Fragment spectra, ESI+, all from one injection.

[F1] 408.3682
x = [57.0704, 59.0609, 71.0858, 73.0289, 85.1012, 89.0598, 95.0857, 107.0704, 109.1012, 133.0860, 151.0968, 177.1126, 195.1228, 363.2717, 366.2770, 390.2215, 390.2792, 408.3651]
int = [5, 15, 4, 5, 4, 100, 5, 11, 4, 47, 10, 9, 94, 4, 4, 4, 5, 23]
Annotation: Tentatively 2-[2-[2-(2-tetradecoxyethoxy)ethoxy]ethoxy]ethanol, CCCCCCCCCCCCCCOCCOCCOCCOCCO or a related isomer (C22H46O5, [M+NH4]+). Class: Organooxygen compounds. Estimated probability 0.62. Observed at 324 s.
Peak assignments: 408.3651 = precursor | 195.1228 = C8H19O5+ | 151.0968 = C6H15O4+ | 109.1012 = C8H13+ | 107.0704 = C4H11O3+ | 95.0857 = C7H11+ | 85.1012 = C6H13+ | 73.0289 = C3H5O2+ | 71.0858 = C5H11+ | 57.0704 = C4H9+
Possible structures for C22H46O5 [M+NH4]+ (probability): 2-[2-[2-(2-tetradecoxyethoxy)ethoxy]ethoxy]ethanol, CCCCCCCCCCCCCCOCCOCCOCCOCCO: 0.62 | other: 0.38

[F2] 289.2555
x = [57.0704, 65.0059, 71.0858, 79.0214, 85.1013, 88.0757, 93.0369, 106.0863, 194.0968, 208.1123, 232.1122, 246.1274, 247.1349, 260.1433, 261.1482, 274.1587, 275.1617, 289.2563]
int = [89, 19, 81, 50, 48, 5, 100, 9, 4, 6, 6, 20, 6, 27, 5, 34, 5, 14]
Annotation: Small ions: 85.1013 C6H13+, 71.0858 C5H11+, 57.0704 C4H9+. Observed at 325 s.

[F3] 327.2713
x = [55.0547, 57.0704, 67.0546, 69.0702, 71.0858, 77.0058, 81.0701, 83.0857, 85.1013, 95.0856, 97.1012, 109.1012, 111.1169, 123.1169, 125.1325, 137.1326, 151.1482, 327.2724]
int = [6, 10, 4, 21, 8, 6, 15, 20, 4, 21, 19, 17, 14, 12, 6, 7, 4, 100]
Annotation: Ranked ion formulas (unconfirmed): C20H39OS+ (100% of fragment height). Small ions: 151.1482 C11H19+, 137.1326 C10H17+, 125.1325 C9H17+, 123.1169 C9H15+, 111.1169 C8H15+, 109.1012 C8H13+, 97.1012 C7H13+, 95.0856 C7H11+, 85.1013 C6H13+, 83.0857 C6H11+, 81.0701 C6H9+, 71.0858 C5H11+, 69.0702 C5H9+, 67.0546 C5H7+, 57.0704 C4H9+, 55.0547 C4H7+. Observed at 325 s.

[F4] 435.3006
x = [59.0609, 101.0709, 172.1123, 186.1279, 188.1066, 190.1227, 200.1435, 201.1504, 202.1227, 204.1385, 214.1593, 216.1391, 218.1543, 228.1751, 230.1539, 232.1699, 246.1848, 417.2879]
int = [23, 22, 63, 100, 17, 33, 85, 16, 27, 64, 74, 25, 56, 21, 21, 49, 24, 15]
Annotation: Tentative composition C28H39N2O2+. Estimated probability 0.82. Observed at 325 s.
Peak assignments: 417.2879 = C28H37N2O+ (H2O lost) | 246.1848 = C16H24NO+ (C12H15NO lost) | 232.1699 = C15H22NO+ | 230.1539 = C15H20NO+ | 228.1751 = C16H22N+ | 218.1543 = C14H20NO+ | 216.1391 = C14H18NO+ | 214.1593 = C15H20N+ | 204.1385 = C13H18NO+ | 202.1227 = C13H16NO+ | 201.1504 = C14H19N+• | 200.1435 = C14H18N+ | 190.1227 = C12H16NO+ | 188.1066 = C12H14NO+ | 186.1279 = C13H16N+ | 172.1123 = C12H14N+ | 101.0709 = C4H9N2O+ | 59.0609 = C2H7N2+

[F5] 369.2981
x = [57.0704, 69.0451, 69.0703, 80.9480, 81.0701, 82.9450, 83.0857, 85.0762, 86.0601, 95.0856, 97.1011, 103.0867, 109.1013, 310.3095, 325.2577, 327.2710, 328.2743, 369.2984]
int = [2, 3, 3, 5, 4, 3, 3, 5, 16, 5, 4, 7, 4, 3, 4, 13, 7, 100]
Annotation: Tentative composition C22H41O4+. A better scan would help confirm this. Observed at 325 s.

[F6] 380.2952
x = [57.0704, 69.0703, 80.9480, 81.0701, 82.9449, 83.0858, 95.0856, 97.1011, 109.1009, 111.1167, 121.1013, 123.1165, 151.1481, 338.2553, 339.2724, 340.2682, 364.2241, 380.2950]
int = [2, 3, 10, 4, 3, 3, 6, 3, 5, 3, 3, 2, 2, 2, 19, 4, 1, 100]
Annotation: Small ions: 151.1481 C11H19+, 123.1165 C9H15+, 121.1013 C9H13+, 111.1167 C8H15+, 109.1009 C8H13+, 97.1011 C7H13+, 95.0856 C7H11+, 83.0858 C6H11+, 81.0701 C6H9+, 69.0703 C5H9+, 57.0704 C4H9+. Observed at 326 s.

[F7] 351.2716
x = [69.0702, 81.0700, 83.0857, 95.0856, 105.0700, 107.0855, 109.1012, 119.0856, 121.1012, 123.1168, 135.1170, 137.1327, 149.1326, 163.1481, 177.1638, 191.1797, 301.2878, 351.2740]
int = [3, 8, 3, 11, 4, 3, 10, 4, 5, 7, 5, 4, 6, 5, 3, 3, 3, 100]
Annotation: Ranked ion formulas (unconfirmed): C22H39OS+ (100% of fragment height). Small ions: 163.1481 C12H19+, 149.1326 C11H17+, 137.1327 C10H17+, 135.1170 C10H15+, 123.1168 C9H15+, 121.1012 C9H13+, 119.0856 C9H11+, 109.1012 C8H13+, 107.0855 C8H11+, 105.0700 C8H9+, 95.0856 C7H11+, 83.0857 C6H11+, 81.0700 C6H9+, 69.0702 C5H9+. Observed at 326 s.

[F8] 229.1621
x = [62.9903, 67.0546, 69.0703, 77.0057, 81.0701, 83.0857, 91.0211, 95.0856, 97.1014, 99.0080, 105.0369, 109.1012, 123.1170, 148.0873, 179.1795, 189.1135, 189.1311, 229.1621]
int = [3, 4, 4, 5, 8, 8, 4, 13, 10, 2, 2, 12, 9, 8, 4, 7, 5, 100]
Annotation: Likely formula C13H24OS ([M+H]+, ion C13H25OS+). Estimated probability 0.79. Observed at 327 s.
Peak assignments: 229.1621 = precursor | 189.1311 = C10H21OS+ (C3H4 lost) | 179.1795 = C13H23+ (H2OS lost) | 123.1170 = C9H15+ (C4H10OS lost) | 109.1012 = C8H13+ (C5H12OS lost) | 105.0369 = C4H9OS+ (C9H16 lost) | 97.1014 = C7H13+ (C6H12OS lost) | 95.0856 = C7H11+ (C6H14OS lost) | 91.0211 = C3H7OS+ (C10H18 lost) | 83.0857 = C6H11+ (C7H14OS lost) | 81.0701 = C6H9+ (C7H16OS lost) | 77.0057 = C2H5OS+ (C11H20 lost) | 69.0703 = C5H9+ (C8H16OS lost) | 67.0546 = C5H7+ (C8H18OS lost) | 62.9903 = CH3OS+ (C12H22 lost)

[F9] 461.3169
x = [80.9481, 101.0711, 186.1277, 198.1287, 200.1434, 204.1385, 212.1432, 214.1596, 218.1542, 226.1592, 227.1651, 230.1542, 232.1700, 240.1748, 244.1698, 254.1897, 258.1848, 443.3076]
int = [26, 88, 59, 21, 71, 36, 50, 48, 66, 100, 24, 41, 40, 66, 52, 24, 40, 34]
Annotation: Ranked ion formulas (unconfirmed): C30H41N2O2+ (92% of fragment height). Top candidate: [M+H]+ of C30H40N2O2. Assuming C30H41N2O2+: fragments: 443.3076 C30H39N2O+, 258.1848 C17H24NO+, 254.1897 C18H24N+, 244.1698 C16H22NO+, 240.1748 C17H22N+, 232.1700 C15H22NO+, 230.1542 C15H20NO+, 226.1592 C16H20N+, 218.1542 C14H20NO+, 214.1596 C15H20N+, 212.1432 C15H18N+, 204.1385 C13H18NO+, 200.1434 C14H18N+, 198.1287 C14H16N+, 186.1277 C13H16N+, 101.0711 C4H9N2O+. Mass differences fit H2O to 443.3076. Observed at 327 s.

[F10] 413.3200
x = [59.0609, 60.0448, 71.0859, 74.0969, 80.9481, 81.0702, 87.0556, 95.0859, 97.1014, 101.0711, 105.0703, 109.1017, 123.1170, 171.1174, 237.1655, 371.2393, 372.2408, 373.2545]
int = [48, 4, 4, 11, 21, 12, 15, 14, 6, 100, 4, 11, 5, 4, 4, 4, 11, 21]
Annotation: Small ions: 109.1017 C8H13+, 101.0711 C4H9N2O+, 97.1014 C7H13+, 95.0859 C7H11+, 87.0556 C3H7N2O+, 81.0702 C6H9+, 74.0969 C4H12N+, 59.0609 C2H7N2+. Observed at 328 s.

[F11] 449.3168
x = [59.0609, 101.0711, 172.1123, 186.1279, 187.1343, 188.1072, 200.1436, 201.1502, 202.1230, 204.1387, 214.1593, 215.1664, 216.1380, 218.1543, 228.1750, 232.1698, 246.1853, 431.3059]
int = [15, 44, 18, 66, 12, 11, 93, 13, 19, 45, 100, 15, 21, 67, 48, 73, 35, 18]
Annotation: Likely formula C29H40N2O2 ([M+H]+, ion C29H41N2O2+). Estimated probability 0.76. Observed at 328 s.
Peak assignments: 431.3059 = C29H39N2O+ (H2O lost) | 246.1853 = C16H24NO+ | 232.1698 = C15H22NO+ | 228.1750 = C16H22N+ | 218.1543 = C14H20NO+ | 216.1380 = C14H18NO+ | 215.1664 = C15H21N+• | 214.1593 = C15H20N+ | 204.1387 = C13H18NO+ | 202.1230 = C13H16NO+ | 201.1502 = C14H19N+• | 200.1436 = C14H18N+ | 188.1072 = C12H14NO+ | 186.1279 = C13H16N+ | 172.1123 = C12H14N+ | 101.0711 = C4H9N2O+ | 59.0609 = C2H7N2+

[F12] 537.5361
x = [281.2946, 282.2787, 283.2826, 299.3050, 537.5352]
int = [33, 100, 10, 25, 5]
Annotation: Tentatively N-[2-(hexadecanoylamino)ethyl]hexadecanamide, CCCCCCCCCCCCCCCC(=O)NCCNC(=O)CCCCCCCCCCCCCCC or a related isomer (C34H68N2O2, [M+H]+). Class: Fatty Acyls. Estimated probability 0.68. Observed at 329 s.
Peak assignments: 537.5352 = precursor | 299.3050 = C18H39N2O+ | 282.2787 = C18H36NO+ | 281.2946 = C18H37N2+
Possible structures for C34H68N2O2 [M+H]+ (probability): N-[2-(hexadecanoylamino)ethyl]hexadecanamide, CCCCCCCCCCCCCCCC(=O)NCCNC(=O)CCCCCCCCCCCCCCC: 0.68 | other: 0.32

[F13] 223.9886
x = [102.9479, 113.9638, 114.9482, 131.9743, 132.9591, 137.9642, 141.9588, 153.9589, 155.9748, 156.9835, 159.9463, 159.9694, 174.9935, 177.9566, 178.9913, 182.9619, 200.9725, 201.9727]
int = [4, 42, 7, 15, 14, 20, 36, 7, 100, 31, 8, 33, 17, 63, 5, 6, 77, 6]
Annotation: Reads as inorganic or metal-containing ion. Estimated probability 0.80. Observed at 330 s.

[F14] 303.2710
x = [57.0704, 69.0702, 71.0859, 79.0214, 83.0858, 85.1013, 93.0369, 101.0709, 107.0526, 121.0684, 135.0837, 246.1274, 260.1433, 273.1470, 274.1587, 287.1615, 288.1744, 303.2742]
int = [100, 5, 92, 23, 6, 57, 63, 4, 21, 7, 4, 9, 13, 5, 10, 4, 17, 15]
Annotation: Tentative composition C18H39OS+. Estimated probability 0.53. Observed at 331 s.
Peak assignments: 303.2742 = precursor | 121.0684 = C5H13OS+ (C13H26 lost) | 107.0526 = C4H11OS+ (C14H28 lost) | 93.0369 = C3H9OS+ | 85.1013 = C6H13+ | 83.0858 = C6H11+ | 79.0214 = C2H7OS+ | 71.0859 = C5H11+ | 69.0702 = C5H9+ | 57.0704 = C4H9+

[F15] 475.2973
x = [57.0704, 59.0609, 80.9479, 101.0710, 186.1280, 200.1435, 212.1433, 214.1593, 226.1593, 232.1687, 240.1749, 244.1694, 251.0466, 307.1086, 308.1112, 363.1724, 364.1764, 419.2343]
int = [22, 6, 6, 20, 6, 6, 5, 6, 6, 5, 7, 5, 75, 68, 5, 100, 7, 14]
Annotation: Tentatively bis(2,4-ditert-butylphenyl) hydrogen phosphate, CC(C)(C)c1ccc(OP(=O)(O)Oc2ccc(C(C)(C)C)cc2C(C)(C)C)c(C(C)(C)C)c1 (C28H43O4P, [M+H]+). Class: Organic phosphoric acids and derivatives. Estimated probability 0.68. Observed at 332 s.
Peak assignments: 419.2343 = C24H36O4P+ (C4H8 lost) | 363.1724 = C20H28O4P+ (C8H16 lost) | 307.1086 = C16H20O4P+ (C12H24 lost) | 251.0466 = C12H12O4P+ | 57.0704 = C4H9+
Possible structures for C28H43O4P [M+H]+ (probability): bis(2,4-ditert-butylphenyl) hydrogen phosphate, CC(C)(C)c1ccc(OP(=O)(O)Oc2ccc(C(C)(C)C)cc2C(C)(C)C)c(C(C)(C)C)c1: 0.68 | other: 0.32

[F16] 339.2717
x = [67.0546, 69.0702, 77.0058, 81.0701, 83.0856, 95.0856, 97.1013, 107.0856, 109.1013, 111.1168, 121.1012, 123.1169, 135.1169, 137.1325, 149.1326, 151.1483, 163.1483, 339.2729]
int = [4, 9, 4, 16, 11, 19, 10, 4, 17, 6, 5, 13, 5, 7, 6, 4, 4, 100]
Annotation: Ranked ion formulas (unconfirmed): C21H39OS+ (100% of fragment height). Assuming C21H39OS+: assigned ions: 163.1483 C12H19+, 151.1483 C11H19+, 149.1326 C11H17+, 137.1325 C10H17+, 135.1169 C10H15+, 123.1169 C9H15+, 121.1012 C9H13+, 111.1168 C8H15+, 109.1013 C8H13+, 107.0856 C8H11+, 97.1013 C7H13+, 95.0856 C7H11+, 83.0856 C6H11+, 81.0701 C6H9+, 77.0058 C2H5OS+, 69.0702 C5H9+, 67.0546 C5H7+. Observed at 332 s.

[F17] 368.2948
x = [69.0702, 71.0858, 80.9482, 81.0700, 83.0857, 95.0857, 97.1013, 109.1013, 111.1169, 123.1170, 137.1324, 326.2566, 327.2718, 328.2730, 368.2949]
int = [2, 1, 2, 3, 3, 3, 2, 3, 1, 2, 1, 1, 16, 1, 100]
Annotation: Tentative composition C25H38NO+. Observed at 333 s.

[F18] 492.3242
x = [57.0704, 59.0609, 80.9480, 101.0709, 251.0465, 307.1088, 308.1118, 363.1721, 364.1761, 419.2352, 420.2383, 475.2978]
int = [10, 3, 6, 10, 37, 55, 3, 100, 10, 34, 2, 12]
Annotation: Tentatively bis(2,4-ditert-butylphenyl) hydrogen phosphate, CC(C)(C)c1ccc(OP(=O)(O)Oc2ccc(C(C)(C)C)cc2C(C)(C)C)c(C(C)(C)C)c1 (C28H43O4P, [M+NH4]+). Class: Organic phosphoric acids and derivatives. Estimated probability 0.64. Observed at 333 s.
Peak assignments: 475.2978 = C28H44O4P+ (NH3 lost) | 419.2352 = C24H36O4P+ (C4H11N lost) | 363.1721 = C20H28O4P+ (C8H19N lost) | 307.1088 = C16H20O4P+ (C12H27N lost) | 251.0465 = C12H12O4P+ | 57.0704 = C4H9+
Possible structures for C28H43O4P [M+NH4]+ (probability): bis(2,4-ditert-butylphenyl) hydrogen phosphate, CC(C)(C)c1ccc(OP(=O)(O)Oc2ccc(C(C)(C)C)cc2C(C)(C)C)c(C(C)(C)C)c1: 0.64 | bis(2,6-ditert-butylphenyl) hydrogen phosphate, CC(C)(C)c1cccc(C(C)(C)C)c1OP(=O)(O)Oc1c(C(C)(C)C)cccc1C(C)(C)C: 0.04 | bis(3,5-ditert-butylphenyl) hydrogen phosphate, CC(C)(C)c1cc(OP(=O)(O)Oc2cc(C(C)(C)C)cc(C(C)(C)C)c2)cc(C(C)(C)C)c1: 0.03 | other: 0.29

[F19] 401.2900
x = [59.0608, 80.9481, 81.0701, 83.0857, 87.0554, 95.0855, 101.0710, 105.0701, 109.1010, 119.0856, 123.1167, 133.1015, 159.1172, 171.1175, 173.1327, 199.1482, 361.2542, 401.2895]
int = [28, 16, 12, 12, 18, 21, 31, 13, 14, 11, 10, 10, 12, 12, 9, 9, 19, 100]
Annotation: Likely formula C22H40O6 ([M+H]+, ion C22H41O6+). A better scan would help confirm this. Estimated probability 0.92. Observed at 333 s.
Peak assignments: 401.2895 = precursor | 199.1482 = C15H19+ | 173.1327 = C13H17+ | 171.1175 = C13H15+ | 159.1172 = C12H15+ | 133.1015 = C10H13+ | 123.1167 = C9H15+ | 119.0856 = C9H11+ | 109.1010 = C8H13+ | 105.0701 = C8H9+ | 95.0855 = C7H11+ | 83.0857 = C6H11+ | 81.0701 = C6H9+

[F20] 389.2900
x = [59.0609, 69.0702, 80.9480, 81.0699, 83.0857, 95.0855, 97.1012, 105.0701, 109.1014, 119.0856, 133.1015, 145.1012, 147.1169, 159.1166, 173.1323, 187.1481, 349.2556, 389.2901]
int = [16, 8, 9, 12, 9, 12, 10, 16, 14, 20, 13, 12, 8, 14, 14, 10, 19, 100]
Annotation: Small ions: 173.1323 C13H17+, 159.1166 C12H15+, 147.1169 C11H15+, 145.1012 C11H13+, 133.1015 C10H13+, 119.0856 C9H11+, 109.1014 C8H13+, 105.0701 C8H9+, 97.1012 C7H13+, 95.0855 C7H11+, 83.0857 C6H11+, 81.0699 C6H9+, 69.0702 C5H9+, 59.0609 C2H7N2+. Observed at 333 s.

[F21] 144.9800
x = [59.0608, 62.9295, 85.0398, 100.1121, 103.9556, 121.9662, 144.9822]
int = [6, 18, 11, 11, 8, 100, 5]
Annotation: Reads as inorganic or metal-containing ion. A better scan would help confirm this. Estimated probability 0.69. Observed at 334 s.

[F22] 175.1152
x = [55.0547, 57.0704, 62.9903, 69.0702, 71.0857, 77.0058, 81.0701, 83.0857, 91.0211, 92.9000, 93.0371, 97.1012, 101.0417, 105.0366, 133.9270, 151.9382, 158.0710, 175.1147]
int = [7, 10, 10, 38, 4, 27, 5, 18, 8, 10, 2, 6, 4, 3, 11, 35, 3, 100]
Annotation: Tentative composition C9H19OS+. Estimated probability 0.55. Observed at 334 s.
Peak assignments: 175.1147 = precursor | 105.0366 = C4H9OS+ (C5H10 lost) | 101.0417 = C5H9S+ (C4H10O lost) | 97.1012 = C7H13+ (C2H6OS lost) | 93.0371 = C3H9OS+ (C6H10 lost) | 91.0211 = C3H7OS+ (C6H12 lost) | 83.0857 = C6H11+ (C3H8OS lost) | 81.0701 = C6H9+ (C3H10OS lost) | 77.0058 = C2H5OS+ (C7H14 lost) | 71.0857 = C5H11+ (C4H8OS lost) | 69.0702 = C5H9+ (C4H10OS lost) | 62.9903 = CH3OS+ (C8H16 lost) | 57.0704 = C4H9+ (C5H10OS lost) | 55.0547 = C4H7+ (C5H12OS lost)
Possible structures for C9H18OS [M+H]+ (probability): CCCCCCCCC=S=O (in silico): 0.13 | other: 0.87

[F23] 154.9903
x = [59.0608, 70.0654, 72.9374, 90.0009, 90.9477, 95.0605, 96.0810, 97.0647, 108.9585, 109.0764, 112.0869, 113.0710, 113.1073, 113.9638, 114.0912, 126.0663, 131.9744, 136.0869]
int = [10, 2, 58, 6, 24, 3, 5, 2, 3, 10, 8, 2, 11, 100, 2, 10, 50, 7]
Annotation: Reads as inorganic or metal-containing ion. Estimated probability 0.80. Observed at 335 s.

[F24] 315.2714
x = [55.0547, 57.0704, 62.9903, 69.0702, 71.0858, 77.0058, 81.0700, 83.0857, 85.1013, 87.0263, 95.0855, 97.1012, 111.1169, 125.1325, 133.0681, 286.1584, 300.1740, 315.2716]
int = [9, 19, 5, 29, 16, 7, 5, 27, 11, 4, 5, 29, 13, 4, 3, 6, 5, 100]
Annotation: Ranked ion formulas (unconfirmed): C19H39OS+ (92% of fragment height). Small ions: 125.1325 C9H17+, 111.1169 C8H15+, 97.1012 C7H13+, 95.0855 C7H11+, 85.1013 C6H13+, 83.0857 C6H11+, 81.0700 C6H9+, 71.0858 C5H11+, 69.0702 C5H9+, 57.0704 C4H9+, 55.0547 C4H7+. Observed at 335 s.

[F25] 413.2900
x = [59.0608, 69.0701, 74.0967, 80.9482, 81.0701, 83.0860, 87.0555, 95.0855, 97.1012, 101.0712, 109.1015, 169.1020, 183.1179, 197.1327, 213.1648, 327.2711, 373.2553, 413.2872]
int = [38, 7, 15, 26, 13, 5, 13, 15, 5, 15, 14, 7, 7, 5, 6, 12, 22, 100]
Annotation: Tentative composition C23H41O6+. A better scan would help confirm this. Observed at 336 s.

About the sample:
Source given for the study: environmental samples
Instrument: Q Exactive
Preparation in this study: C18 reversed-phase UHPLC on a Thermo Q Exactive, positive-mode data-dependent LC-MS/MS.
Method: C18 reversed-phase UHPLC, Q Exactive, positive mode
Study: EMP 500 Metabolomics
Tags: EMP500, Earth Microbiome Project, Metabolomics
